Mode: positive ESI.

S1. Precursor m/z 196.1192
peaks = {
    179.0927: (100, "C8H11N4O+ (loss of NH3)"),
    137.0822: (95, "C6H9N4+ (loss of C2H5NO)"),
    178.0495: 38,
    113.0822: (30, "C4H9N4+ (loss of C4H5NO)"),
    150.0551: 29,
    179.1068: 13,
    155.0926: (11, "C6H11N4O+ (loss of C2H3N)"),
    180.0959: 10,
    140.0708: 8,
    134.1039: 5,
    80.0358: 5,
    78.8956: 4
}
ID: Likely formula C8H13N5O ([M+H]+, ion C8H14N5O+). It comes off at 18 s.

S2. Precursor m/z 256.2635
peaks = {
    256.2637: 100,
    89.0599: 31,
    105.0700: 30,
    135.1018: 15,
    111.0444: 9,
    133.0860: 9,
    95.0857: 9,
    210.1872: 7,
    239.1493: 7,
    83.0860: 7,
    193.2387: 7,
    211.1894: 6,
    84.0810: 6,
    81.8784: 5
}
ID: Tentative composition C16H34NO+. The call may need more than this one scan. It comes off at 30 s.

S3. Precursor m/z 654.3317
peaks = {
    581.2432: (100, "C29H43O8P2+ (loss of C4H11N)"),
    637.3062: (71, "C33H51O8P2+ (loss of NH3)"),
    525.1798: (51, "C25H35O8P2+"),
    337.0232: (49, "C11H15O8P2+"),
    582.2472: 39,
    638.3095: 39,
    393.0860: (25, "C15H23O8P2+"),
    526.1847: 17,
    469.1182: (13, "C21H27O8P2+"),
    147.1169: (12, "C11H15+"),
    83.0494: (9, "C5H7O+"),
    338.0266: 6,
    239.0472: (6, "C11H12O4P+"),
    283.0509: (6, "C16H12O3P+"),
    470.1240: 4,
    177.0435: 2
}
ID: Tentatively CC(C)(C)c1ccc(OP2(=O)OCC3(CO2)COP(=O)(Oc2ccc(C(C)(C)C)cc2C(C)(C)C)OC3)c(C(C)(C)C)c1 (C33H50O8P2, [M+NH4]+). It comes off at 32 s.
Structure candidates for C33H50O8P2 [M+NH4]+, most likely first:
  CC(C)(C)c1ccc(OP2(=O)OCC3(CO2)COP(=O)(Oc2ccc(C(C)(C)C)cc2C(C)(C)C)OC3)c(C(C)(C)C)c1 (0.64)
  something else (0.36)

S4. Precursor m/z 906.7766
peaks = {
    95.0855: (100, "C7H11+"),
    81.0700: (85, "C6H9+"),
    577.5180: (67, "C37H69O4+"),
    93.0700: (55, "C7H9+"),
    109.1013: (49, "C8H13+"),
    277.2158: (41, "C18H29O2+"),
    261.2209: (40, "C18H29O+"),
    83.0856: (38, "C6H11+"),
    121.1011: (32, "C9H13+"),
    107.0856: (31, "C8H11+"),
    85.1013: (30, "C6H13+"),
    161.1324: (30, "C12H17+"),
    615.4976: 29,
    79.0544: (28, "C6H7+"),
    135.1171: (26, "C10H15+"),
    243.2106: (26, "C18H27+"),
    589.4849: (26, "C37H65O5+"),
    578.5210: 24,
    97.1009: (19, "C7H13+"),
    119.0855: (14, "C9H11+"),
    151.1115: (13, "C10H15O+"),
    573.4832: 13,
    590.4902: 13,
    239.0963: 13,
    163.1484: (12, "C12H19+"),
    149.1327: (12, "C11H17+"),
    599.5026: 12,
    133.1012: (12, "C10H13+")
}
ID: Tentative composition C55H104NO8+. It comes off at 35 s.

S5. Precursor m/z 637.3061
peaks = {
    581.2435: (100, "C29H43O8P2+ (loss of C4H8)"),
    337.0241: (60, "C11H15O8P2+"),
    525.1821: (48, "C25H35O8P2+"),
    582.2488: 33,
    637.3067: (22, "C33H51O8P2+ (precursor)"),
    393.0864: (19, "C15H23O8P2+"),
    83.0493: (11, "C5H7O+"),
    147.1173: (11, "C11H15+"),
    469.1158: (10, "C21H27O8P2+"),
    264.2684: 10,
    526.1859: 7,
    239.0472: (7, "C11H12O4P+"),
    482.7201: 6,
    133.1272: 5,
    538.9330: 5,
    87.8610: 5,
    227.0452: 5,
    117.8934: 4
}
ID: Tentative composition C33H51O8P2+. It comes off at 37 s.
Structure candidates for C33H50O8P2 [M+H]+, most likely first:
  CC(C)(C)c1ccc(OP2(=O)OCC3(CO2)COP(=O)(Oc2ccc(C(C)(C)C)cc2C(C)(C)C)OC3)c(C(C)(C)C)c1 (0.47)
  something else (0.53)

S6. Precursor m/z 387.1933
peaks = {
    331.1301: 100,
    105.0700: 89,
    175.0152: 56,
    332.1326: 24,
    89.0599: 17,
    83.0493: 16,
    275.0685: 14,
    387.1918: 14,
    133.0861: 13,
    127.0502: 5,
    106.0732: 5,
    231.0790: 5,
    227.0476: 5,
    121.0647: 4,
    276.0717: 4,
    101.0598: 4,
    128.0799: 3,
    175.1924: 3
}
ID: Precursor loses C4H8 to 331.1301. By mass alone: 133.0861 C6H13O3+, 127.0502 C5H7N2O2+, 105.0700 C8H9+, 89.0599 C4H9O2+, 83.0493 C5H7O+. Possible markers: 89.0599 (polyethylene glycol unit). No confident formula. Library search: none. It comes off at 37 s.

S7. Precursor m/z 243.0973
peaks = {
    127.0502: (100, "C5H7N2O2+ from *n1cc(C)c(=O)[nH]c1=O"),
    226.1801: 23,
    117.0547: (13, "C5H9O3+ from *C1CC(O)C(CO)O1"),
    99.0441: (9, "C5H7O2+"),
    180.1748: 7,
    128.0538: 7
}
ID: [M+H]+ of C10H14N2O5, probably Thymidine, Cc1cn(C2CC(O)C(CO)O2)c(=O)[nH]c1=O. It comes off at 40 s.
Structure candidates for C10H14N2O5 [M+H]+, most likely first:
  Thymidine, Cc1cn(C2CC(O)C(CO)O2)c(=O)[nH]c1=O (0.83)
  CC=C1C(=O)NC(=O)N1C1CC(O)C(CO)O1 (0.04)
  something else (0.13)

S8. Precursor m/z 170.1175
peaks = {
    100.1120: (100, "C6H14N+ (loss of C3H2O2)"),
    170.1175: (80, "C9H16NO2+ (precursor)"),
    89.0710: 71,
    153.0912: (32, "C9H13O2+ (loss of NH3)"),
    125.0959: (31, "C8H13O+ (loss of CH3NO)"),
    83.0857: (30, "C6H11+ (loss of C3H5NO2)"),
    107.0855: (23, "C8H11+ (loss of CH5NO2)"),
    97.1012: (23, "C7H13+ (loss of C2H3NO2)"),
    111.0802: (22, "C7H11O+ (loss of C2H5NO)"),
    124.1121: (12, "C8H14N+ (loss of CH2O2)"),
    152.1071: (11, "C9H14NO+ (loss of H2O)"),
    135.0805: (10, "C9H11O+ (loss of H2O + NH3)"),
    79.0543: (9, "C6H7+ (loss of C3H9NO2)"),
    110.0963: (8, "C7H12N+ (loss of C2H4O2)"),
    142.1225: (5, "C8H16NO+ (loss of CO)"),
    126.0999: 3,
    93.0700: 3,
    84.0444: 3,
    128.1069: 3,
    128.1431: 3,
    108.0892: 3,
    154.0945: 3,
    130.0500: 3,
    98.1045: 2
}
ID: Likely formula C9H15NO2 ([M+H]+, ion C9H16NO2+). It comes off at 46 s.

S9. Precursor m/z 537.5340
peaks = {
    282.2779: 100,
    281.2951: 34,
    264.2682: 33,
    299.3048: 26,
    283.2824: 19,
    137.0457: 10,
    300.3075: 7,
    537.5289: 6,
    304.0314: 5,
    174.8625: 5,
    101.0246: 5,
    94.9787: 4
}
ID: Tentative composition C34H69N2O2+. It comes off at 109 s.

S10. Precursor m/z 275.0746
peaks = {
    159.0278: (100, "C5H4N4NaO+"),
    181.0758: 21,
    120.0807: (10, "C8H10N+"),
    259.1088: 4,
    231.1120: 4,
    182.0793: 3,
    160.0312: 3,
    84.0445: 3,
    261.8969: 3
}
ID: Tentatively Deoxyinosine, O=c1[nH]cnc2c1ncn2C1CC(O)C(CO)O1 (C10H12N4O4, [M+Na]+). It comes off at 148 s.
Structure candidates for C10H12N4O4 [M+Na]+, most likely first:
  Deoxyinosine, O=c1[nH]cnc2c1ncn2C1CC(O)C(CO)O1 (0.56)
  O=c1[nH]cnc2c1ncn2C1OC(CO)CC1O (0.05)
  something else (0.39)

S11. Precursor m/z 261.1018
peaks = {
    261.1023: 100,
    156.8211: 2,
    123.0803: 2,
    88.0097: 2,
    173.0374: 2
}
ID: Tentative composition C17H13N2O+. This scan alone may not settle the call. It comes off at 153 s.

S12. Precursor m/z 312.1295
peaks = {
    180.0880: (100, "C7H10N5O+"),
    181.0917: 13
}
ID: [M+H]+ of C12H17N5O5; a weak lead is N2,N2-Dimethylguanosine, CN(C)c1nc2c(ncn2C2OC(CO)C(O)C2O)c(=O)[nH]1 or something close to it. It comes off at 174 s.
Structure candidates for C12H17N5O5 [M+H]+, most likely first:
  N2,N2-Dimethylguanosine, CN(C)c1nc2c(ncn2C2OC(CO)C(O)C2O)c(=O)[nH]1 (0.28)
  CCNc1nc2c(=O)[nH]cnc2n1C1OC(CO)C(O)C1O (0.04)
  something else (0.68)

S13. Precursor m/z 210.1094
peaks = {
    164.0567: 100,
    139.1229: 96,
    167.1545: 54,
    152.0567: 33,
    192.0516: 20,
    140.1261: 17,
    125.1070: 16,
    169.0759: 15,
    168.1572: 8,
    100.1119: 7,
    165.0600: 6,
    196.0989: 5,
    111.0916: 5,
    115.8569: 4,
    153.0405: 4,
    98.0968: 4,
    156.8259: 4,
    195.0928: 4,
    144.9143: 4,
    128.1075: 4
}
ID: By mass alone: 164.0567 C6H6N5O+, 100.1119 C6H14N+. No confident formula. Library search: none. It comes off at 175 s.

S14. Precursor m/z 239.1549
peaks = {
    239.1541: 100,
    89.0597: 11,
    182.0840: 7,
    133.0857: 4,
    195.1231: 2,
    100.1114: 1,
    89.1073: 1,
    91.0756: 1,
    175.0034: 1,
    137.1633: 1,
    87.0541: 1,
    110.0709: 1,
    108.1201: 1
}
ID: By mass alone: 100.1114 C6H14N+, 89.1073 C4H13N2+. No confident formula. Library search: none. It comes off at 177 s.

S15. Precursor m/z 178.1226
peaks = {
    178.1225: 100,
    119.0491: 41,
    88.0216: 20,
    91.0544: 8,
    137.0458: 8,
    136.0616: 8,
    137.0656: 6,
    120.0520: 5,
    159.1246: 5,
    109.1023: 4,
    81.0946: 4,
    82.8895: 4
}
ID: Ion formula C11H16NO+; adduct and structure open. It comes off at 179 s.

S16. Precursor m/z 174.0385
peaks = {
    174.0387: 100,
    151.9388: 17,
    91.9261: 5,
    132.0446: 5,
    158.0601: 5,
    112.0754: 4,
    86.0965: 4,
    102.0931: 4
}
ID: Reads as inorganic or metal-containing ion. This scan alone may not settle the call. It comes off at 180 s.

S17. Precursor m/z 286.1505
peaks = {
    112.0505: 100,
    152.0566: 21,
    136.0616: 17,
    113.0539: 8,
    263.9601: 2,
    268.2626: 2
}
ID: By mass alone: 136.0616 C5H6N5+, 112.0505 C4H6N3O+. Possible markers: 136.0616 (protonated adenine). Candidate ion formulas, none certain: C11H20N5O4+ 0.43. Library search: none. It comes off at 195 s.

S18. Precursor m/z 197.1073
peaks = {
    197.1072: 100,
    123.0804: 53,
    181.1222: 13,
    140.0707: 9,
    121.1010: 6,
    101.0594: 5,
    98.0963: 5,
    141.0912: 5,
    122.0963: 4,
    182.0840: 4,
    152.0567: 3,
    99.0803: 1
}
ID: By mass alone: 121.1010 C9H13+. No confident formula. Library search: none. It comes off at 199 s.

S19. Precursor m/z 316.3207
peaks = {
    316.3226: (100, "C19H42NO2+ (precursor)"),
    106.0861: (20, "C4H12NO2+"),
    88.0758: (15, "C4H10NO+"),
    99.9388: 3,
    162.0696: 3,
    254.9739: 3,
    236.0733: 3,
    237.8078: 3,
    241.7715: 3,
    198.0461: 3
}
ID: Ion formula C19H42NO2+; adduct and structure open. It comes off at 213 s.
Structure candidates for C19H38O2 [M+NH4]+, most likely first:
  FA 19:0, CCCCCCCCCCCCCCCCCCC(=O)O (0.30)
  Methyl stearate, CCCCCCCCCCCCCCCCCC(=O)OC (0.10)
  something else (0.60)

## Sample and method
Species: Homo sapiens
Instrument: Q Exactive
Sample: treatment: tobramycin; method: HILIC positive DDA Q Exactive; clinical group: cystic fibrosis; extract: methanol, then water/methanol 4:1; material: sputum
Study: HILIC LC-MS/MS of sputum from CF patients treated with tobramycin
